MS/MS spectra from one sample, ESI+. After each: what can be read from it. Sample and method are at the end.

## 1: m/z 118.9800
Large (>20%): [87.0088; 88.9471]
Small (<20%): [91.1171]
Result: Likely inorganic or metal-containing ion. A better scan would help confirm this. It comes off at 11.6 min.

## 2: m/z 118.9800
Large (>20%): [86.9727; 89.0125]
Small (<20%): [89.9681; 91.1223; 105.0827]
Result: Likely inorganic or metal-containing ion. A better scan would help confirm this. It comes off at 11.6 min.

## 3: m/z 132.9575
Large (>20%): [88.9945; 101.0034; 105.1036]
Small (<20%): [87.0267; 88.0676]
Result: Likely inorganic or metal-containing ion. A better scan would help confirm this. It comes off at 11.7 min.

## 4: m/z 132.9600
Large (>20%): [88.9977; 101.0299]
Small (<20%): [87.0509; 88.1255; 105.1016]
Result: Likely inorganic or metal-containing ion. A better scan would help confirm this. It comes off at 11.7 min.

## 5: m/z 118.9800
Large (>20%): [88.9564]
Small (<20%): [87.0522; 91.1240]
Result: Likely inorganic or metal-containing ion. A better scan would help confirm this. It comes off at 11.6 min.

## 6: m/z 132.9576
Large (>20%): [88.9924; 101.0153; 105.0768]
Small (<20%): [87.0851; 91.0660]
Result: Likely inorganic or metal-containing ion. A better scan would help confirm this. It comes off at 11.6 min.

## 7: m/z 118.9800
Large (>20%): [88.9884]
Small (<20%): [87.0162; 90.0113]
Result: Likely inorganic or metal-containing ion. A better scan would help confirm this. It comes off at 11.7 min.

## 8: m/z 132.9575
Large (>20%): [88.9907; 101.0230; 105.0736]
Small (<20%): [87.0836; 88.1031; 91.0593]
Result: Likely inorganic or metal-containing ion. A better scan would help confirm this. It comes off at 11.6 min.

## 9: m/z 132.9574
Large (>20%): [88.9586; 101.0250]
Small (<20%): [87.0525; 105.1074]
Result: Likely inorganic or metal-containing ion. A better scan would help confirm this. It comes off at 11.7 min.

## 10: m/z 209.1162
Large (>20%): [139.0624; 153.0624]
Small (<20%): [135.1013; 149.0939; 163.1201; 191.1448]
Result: Best ion formula, uncertain: C12H17O3+. A better scan would help confirm this. Much of the strong signal is not assigned to this ion. It comes off at 11.7 min.

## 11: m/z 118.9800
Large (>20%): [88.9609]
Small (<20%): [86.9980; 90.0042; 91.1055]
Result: Likely inorganic or metal-containing ion. A better scan would help confirm this. It comes off at 11.7 min.

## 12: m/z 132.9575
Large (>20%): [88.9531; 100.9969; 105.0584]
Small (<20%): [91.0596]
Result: Likely inorganic or metal-containing ion. A better scan would help confirm this. It comes off at 11.6 min.

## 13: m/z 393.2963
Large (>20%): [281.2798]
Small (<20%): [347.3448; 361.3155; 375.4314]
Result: Best ion formula, uncertain: C22H42NaO4+. This ion alone may not settle the call. It comes off at 11.7 min.

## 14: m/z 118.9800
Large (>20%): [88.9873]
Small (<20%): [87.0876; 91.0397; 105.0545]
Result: Likely inorganic or metal-containing ion. A better scan would help confirm this. It comes off at 11.6 min.

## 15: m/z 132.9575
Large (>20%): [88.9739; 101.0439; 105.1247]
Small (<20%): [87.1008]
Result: Likely inorganic or metal-containing ion. A better scan would help confirm this. It comes off at 11.7 min.

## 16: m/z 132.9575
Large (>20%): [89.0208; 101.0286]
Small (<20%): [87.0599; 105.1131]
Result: Likely inorganic or metal-containing ion. A better scan would help confirm this. It comes off at 11.7 min.

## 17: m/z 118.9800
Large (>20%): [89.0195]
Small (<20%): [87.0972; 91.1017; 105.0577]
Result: Likely inorganic or metal-containing ion. A better scan would help confirm this. It comes off at 11.6 min.

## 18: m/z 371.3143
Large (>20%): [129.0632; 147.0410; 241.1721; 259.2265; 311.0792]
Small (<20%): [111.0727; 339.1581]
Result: Best ion formula, uncertain: C22H43O4+. A better scan would help confirm this. Much of the strong signal is not assigned to this ion. It comes off at 11.7 min.

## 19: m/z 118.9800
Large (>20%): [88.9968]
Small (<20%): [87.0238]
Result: Likely inorganic or metal-containing ion. A better scan would help confirm this. It comes off at 11.7 min.

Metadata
Sample origin: Homo sapiens
Instrument: LTQ Orbitrap Velos (Thermo Scientific)
Study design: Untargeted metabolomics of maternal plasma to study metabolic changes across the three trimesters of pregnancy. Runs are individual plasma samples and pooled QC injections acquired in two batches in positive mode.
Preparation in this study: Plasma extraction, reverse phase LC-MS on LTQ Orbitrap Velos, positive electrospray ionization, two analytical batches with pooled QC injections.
Sample: material: maternal plasma
Project: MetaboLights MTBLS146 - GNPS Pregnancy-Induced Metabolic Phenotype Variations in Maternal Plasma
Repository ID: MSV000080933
